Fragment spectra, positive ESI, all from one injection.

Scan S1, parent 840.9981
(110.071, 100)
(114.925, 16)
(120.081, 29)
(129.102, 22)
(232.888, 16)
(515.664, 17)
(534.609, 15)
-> Unassigned. The spectrum may be mixed. Retention 961 s. Energy setting: 50.

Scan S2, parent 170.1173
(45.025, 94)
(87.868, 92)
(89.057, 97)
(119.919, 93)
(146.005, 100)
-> Ion formula probably C9H16NO2+. Much of the strong signal is not assigned to this ion. Retention 969 s. Energy setting: 50.

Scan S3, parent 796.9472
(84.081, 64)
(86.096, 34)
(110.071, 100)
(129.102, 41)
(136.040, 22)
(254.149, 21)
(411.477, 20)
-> Not annotated. The spectrum may be mixed. Retention 973 s. Energy setting: 50.

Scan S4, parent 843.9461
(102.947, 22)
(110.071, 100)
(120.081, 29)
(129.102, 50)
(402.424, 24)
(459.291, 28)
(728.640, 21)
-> Unassigned. The spectrum may be mixed. Retention 976 s. Energy setting: 50.

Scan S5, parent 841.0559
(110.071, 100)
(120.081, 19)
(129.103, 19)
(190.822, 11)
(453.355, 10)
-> No confident match or formula. The spectrum may be mixed. Retention 976 s. Energy setting: 50.

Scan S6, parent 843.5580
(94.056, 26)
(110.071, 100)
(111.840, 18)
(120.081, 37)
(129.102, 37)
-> No annotation. The spectrum may be mixed. Retention 980 s. Energy setting: 50.

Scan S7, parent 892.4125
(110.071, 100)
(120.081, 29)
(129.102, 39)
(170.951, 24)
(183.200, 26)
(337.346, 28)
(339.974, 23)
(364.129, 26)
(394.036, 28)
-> Not annotated. The spectrum may be mixed. Retention 987 s. Energy setting: 50.

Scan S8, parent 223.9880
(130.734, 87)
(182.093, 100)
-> Reads as inorganic or metal-containing ion. A better scan would help confirm this. Retention 988 s. Energy setting: 50.

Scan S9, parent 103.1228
(58.065, 100) = C3H8N+
(67.022, 41)
(74.173, 37)
(86.097, 90) = C5H12N+
-> Ion C5H15N2+, likely [M+H]+ of C5H14N2; structure open. Likely class: Organonitrogen compounds. Retention 991 s. Energy setting: 50.
Structure candidates for C5H14N2 [M+H]+, most likely first: Dimethylaminopropylamine, CN(C)CCCN (0.25); 2-methylbutane-1,1-diamine, CCC(C)C(N)N (0.11); N-Isopropylethylenediamine, CC(C)NCCN (0.09); other (0.55)

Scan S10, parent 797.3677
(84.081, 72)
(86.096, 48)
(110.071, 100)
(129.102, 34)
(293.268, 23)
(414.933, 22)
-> Unknown. The spectrum may be mixed. Retention 992 s. Energy setting: 50.

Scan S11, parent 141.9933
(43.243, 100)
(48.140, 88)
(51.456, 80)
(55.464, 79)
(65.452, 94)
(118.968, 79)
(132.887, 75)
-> Reads as inorganic or metal-containing ion. A better scan would help confirm this. The spectrum may be mixed. Retention 996 s. Energy setting: 50.

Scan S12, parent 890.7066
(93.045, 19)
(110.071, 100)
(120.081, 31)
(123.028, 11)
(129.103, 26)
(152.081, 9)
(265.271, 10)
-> No confident match or formula. The spectrum may be mixed. Retention 997 s. Energy setting: 50.

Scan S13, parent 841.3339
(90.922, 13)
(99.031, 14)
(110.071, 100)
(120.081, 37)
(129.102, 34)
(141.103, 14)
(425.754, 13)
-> No confident match or formula. The spectrum may be mixed. Retention 1005 s. Energy setting: 50.

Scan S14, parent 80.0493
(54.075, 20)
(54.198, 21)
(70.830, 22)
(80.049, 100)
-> The ion is C5H6N+. May be an in-source fragment. Retention 1016 s. Energy setting: 50.

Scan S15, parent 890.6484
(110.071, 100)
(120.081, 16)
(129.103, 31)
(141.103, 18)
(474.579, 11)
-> No confident match or formula. The spectrum may be mixed. Retention 1016 s. Energy setting: 50.

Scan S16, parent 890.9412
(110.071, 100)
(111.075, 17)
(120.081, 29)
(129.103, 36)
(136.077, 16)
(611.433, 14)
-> No annotation. The spectrum may be mixed. Retention 1024 s. Energy setting: 50.

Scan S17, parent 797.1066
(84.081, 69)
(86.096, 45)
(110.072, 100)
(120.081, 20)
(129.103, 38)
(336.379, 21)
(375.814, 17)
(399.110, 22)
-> No confident match or formula. Retention 1027 s. Energy setting: 50.

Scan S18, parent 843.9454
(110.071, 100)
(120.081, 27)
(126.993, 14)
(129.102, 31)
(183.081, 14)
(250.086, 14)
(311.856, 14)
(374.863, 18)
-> Unknown. The spectrum may be mixed. Retention 1032 s. Energy setting: 50.

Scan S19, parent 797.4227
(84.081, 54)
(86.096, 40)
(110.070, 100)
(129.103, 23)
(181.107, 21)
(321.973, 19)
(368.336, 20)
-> Unassigned. The spectrum may be mixed. Retention 1033 s. Energy setting: 50.

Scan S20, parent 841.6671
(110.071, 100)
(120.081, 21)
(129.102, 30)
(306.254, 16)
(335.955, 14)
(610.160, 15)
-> Not annotated. The spectrum may be mixed. Retention 1036 s. Energy setting: 50.

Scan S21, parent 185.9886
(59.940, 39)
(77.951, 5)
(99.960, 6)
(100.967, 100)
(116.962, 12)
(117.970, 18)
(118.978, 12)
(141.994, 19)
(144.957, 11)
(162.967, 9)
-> Reads as inorganic or metal-containing ion. The spectrum may be mixed. Retention 1036 s. Energy setting: 50.

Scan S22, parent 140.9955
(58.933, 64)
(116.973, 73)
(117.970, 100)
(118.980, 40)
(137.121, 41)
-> Reads as inorganic or metal-containing ion. The spectrum may be mixed. Retention 1039 s. Energy setting: 50.

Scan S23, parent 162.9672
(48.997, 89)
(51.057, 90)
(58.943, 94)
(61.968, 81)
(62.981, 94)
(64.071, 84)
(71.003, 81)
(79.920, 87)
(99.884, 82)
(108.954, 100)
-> Reads as inorganic or metal-containing ion. Retention 1051 s. Energy setting: 50.

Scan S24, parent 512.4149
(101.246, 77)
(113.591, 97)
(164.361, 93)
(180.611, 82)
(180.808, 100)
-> Ion formula probably C26H58NO8+. A better scan would help confirm this. Much of the strong signal is not assigned to this ion. Retention 1070 s. Energy setting: 50.

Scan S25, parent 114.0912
(41.025, 14)
(44.049, 100) = C2H6N+
(72.081, 39) = C4H10N+
(86.060, 18) = C4H8NO+
(111.031, 14)
(114.092, 66) = C6H12NO+ precursor
-> Ion C6H12NO+, likely [M+H]+ of C6H11NO; structure open. The spectrum may be mixed. Retention 1109 s. Energy setting: 50.
Structure candidates for C6H11NO [M+H]+, most likely first: N-acetylpyrrolidine, CC(=O)N1CCCC1 (0.06); 1-(2,3-dimethylaziridin-1-yl)ethanone, CC(=O)N1C(C)C1C (0.04); other (0.90)

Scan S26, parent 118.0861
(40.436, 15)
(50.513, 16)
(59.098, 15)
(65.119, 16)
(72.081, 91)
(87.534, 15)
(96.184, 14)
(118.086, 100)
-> The ion is C5H12NO2+. A better scan would help confirm this. Retention 1119 s. Energy setting: 50.

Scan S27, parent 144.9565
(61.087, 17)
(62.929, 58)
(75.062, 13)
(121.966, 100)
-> Reads as inorganic or metal-containing ion. The spectrum may be mixed. Retention 1179 s. Energy setting: 50.

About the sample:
Acquired on: Thermo Orbitrap Exploris 240
Run details: run type: blank
Project: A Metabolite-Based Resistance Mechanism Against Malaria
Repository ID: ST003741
